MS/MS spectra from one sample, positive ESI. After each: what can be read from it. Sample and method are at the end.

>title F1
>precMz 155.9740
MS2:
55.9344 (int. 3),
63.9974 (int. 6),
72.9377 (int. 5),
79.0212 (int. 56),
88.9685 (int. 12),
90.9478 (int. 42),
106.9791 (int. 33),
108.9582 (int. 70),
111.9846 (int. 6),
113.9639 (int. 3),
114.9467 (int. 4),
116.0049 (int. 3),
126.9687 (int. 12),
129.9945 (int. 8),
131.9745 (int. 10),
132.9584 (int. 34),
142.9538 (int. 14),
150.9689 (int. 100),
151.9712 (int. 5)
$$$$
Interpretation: Likely inorganic or metal-containing ion. Confidence 0.80. It comes off at 277 s.

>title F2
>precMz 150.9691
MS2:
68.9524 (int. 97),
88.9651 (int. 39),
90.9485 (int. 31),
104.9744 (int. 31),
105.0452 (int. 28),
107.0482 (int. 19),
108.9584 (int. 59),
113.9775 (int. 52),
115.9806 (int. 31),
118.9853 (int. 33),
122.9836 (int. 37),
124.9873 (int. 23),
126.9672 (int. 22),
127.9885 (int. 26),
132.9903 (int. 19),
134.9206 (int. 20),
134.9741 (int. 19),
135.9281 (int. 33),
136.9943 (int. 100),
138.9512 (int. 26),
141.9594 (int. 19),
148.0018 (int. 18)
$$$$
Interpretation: Likely inorganic or metal-containing ion. Confidence 0.80. It comes off at 281 s.

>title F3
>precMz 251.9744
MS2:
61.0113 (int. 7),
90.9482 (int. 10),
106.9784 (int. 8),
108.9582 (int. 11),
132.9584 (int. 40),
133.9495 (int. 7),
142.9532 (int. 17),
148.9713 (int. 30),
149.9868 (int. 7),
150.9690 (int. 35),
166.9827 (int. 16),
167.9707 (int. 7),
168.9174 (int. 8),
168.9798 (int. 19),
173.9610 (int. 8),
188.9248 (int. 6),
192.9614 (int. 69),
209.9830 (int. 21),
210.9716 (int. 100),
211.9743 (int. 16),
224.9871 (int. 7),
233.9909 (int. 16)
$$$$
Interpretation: Likely inorganic or metal-containing ion. Confidence 0.80. It comes off at 273 s.

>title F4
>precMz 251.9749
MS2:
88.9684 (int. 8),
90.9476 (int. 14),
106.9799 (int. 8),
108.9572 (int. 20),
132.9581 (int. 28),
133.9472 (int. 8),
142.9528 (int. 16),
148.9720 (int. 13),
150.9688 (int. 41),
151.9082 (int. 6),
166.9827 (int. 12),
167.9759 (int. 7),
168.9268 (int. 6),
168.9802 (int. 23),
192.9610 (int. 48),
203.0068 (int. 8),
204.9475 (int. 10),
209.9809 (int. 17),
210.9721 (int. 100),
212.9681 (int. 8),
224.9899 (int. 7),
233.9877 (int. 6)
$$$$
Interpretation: Likely inorganic or metal-containing ion. Confidence 0.80. It comes off at 275 s.

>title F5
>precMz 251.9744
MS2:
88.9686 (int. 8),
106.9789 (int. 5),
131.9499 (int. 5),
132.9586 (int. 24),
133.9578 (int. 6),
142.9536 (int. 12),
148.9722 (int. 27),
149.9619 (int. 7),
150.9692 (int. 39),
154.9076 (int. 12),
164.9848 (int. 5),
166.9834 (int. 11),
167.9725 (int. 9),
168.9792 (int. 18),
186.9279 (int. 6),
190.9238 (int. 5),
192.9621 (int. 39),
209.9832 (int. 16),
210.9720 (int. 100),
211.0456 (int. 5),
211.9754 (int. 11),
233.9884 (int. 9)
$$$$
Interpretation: Likely inorganic or metal-containing ion. Confidence 0.80. It comes off at 274 s.

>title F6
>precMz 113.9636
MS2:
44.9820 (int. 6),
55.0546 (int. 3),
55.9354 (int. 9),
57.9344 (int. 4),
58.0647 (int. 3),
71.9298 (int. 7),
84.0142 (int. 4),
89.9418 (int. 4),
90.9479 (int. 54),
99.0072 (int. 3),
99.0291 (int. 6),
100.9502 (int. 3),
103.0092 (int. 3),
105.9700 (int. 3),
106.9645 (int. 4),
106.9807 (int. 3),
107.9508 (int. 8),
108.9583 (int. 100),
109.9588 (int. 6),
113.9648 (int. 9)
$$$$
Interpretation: Likely inorganic or metal-containing ion. Confidence 0.80. It comes off at 275 s.

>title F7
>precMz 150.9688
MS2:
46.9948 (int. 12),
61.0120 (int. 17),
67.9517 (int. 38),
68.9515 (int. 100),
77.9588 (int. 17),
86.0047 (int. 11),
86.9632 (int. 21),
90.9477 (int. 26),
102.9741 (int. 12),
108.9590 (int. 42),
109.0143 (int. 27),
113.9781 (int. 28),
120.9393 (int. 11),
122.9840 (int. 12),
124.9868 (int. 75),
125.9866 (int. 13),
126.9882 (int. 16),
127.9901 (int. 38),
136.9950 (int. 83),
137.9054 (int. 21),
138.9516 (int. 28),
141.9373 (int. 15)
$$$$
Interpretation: Likely inorganic or metal-containing ion. Confidence 0.65. It comes off at 279 s.

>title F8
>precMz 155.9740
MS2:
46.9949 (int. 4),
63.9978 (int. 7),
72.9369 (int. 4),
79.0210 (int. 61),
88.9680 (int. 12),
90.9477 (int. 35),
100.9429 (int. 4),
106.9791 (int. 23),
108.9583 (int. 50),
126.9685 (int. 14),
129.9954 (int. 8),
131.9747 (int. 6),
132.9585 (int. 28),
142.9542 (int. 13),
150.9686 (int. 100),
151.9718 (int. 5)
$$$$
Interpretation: Likely inorganic or metal-containing ion. Confidence 0.80. It comes off at 275 s.

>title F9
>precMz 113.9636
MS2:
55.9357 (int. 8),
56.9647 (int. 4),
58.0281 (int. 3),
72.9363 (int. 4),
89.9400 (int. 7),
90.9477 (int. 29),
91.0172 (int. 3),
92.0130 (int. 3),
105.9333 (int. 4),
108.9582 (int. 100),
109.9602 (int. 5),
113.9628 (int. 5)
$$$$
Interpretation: Likely inorganic or metal-containing ion. Confidence 0.80. It comes off at 277 s.

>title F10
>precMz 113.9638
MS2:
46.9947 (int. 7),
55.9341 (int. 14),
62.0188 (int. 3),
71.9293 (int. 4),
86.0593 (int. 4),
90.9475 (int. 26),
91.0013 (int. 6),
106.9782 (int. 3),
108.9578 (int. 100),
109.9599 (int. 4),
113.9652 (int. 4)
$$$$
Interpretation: Likely inorganic or metal-containing ion. Confidence 0.80. It comes off at 276 s.

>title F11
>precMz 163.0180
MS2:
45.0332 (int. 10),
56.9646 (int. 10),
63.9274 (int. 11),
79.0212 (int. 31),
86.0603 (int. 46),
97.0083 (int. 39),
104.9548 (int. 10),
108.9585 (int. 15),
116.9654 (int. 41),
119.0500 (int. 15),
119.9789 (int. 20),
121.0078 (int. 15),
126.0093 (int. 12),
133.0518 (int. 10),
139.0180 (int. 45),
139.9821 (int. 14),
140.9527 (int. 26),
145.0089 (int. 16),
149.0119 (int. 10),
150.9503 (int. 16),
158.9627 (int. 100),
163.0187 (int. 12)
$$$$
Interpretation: Neutral losses: H2O to 145.0089, C2H2O to 121.0078. Small ions: 45.0332 C2H5O+. No formula scored well. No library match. It comes off at 276 s.

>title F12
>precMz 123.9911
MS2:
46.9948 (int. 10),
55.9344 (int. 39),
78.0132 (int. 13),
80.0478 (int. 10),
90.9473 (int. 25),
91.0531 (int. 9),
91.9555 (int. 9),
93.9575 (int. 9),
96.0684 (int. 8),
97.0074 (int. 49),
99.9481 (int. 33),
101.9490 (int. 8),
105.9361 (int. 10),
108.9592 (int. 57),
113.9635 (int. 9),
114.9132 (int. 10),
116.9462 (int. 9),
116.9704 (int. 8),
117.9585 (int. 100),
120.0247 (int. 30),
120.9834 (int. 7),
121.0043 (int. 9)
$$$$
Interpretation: Likely inorganic or metal-containing ion. Confidence 0.65. It comes off at 280 s.

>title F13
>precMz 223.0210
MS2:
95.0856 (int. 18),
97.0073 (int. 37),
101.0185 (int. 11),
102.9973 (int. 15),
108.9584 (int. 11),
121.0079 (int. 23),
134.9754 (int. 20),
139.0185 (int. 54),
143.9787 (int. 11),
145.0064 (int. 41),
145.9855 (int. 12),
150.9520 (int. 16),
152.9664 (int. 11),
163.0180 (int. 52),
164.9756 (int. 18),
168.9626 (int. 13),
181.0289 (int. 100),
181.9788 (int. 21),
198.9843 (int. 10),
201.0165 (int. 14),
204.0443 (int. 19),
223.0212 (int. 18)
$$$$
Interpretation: No formula scored well. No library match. It comes off at 280 s.

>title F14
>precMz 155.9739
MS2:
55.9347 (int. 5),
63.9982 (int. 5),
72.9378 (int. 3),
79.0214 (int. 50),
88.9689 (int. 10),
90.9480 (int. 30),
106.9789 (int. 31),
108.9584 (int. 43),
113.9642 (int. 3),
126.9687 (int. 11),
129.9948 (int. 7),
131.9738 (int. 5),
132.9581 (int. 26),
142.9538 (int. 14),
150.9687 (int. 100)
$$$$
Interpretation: Likely inorganic or metal-containing ion. Confidence 0.80. It comes off at 276 s.

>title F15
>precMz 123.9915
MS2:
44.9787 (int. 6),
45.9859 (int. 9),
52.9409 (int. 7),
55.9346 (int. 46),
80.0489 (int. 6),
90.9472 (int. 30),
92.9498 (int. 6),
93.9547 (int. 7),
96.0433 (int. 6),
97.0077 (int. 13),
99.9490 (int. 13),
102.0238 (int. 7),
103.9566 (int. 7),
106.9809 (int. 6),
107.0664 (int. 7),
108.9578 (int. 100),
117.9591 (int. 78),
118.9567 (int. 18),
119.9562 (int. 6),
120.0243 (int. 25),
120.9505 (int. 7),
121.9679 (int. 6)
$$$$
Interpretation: Likely inorganic or metal-containing ion. Confidence 0.80. It comes off at 274 s.

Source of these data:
Source: Stereospermum acuminatissimum
Study design: Dereplication of iridoid-type compounds in an extract of Stereospermum acuminatissimum using GNPS molecular networking.
Study: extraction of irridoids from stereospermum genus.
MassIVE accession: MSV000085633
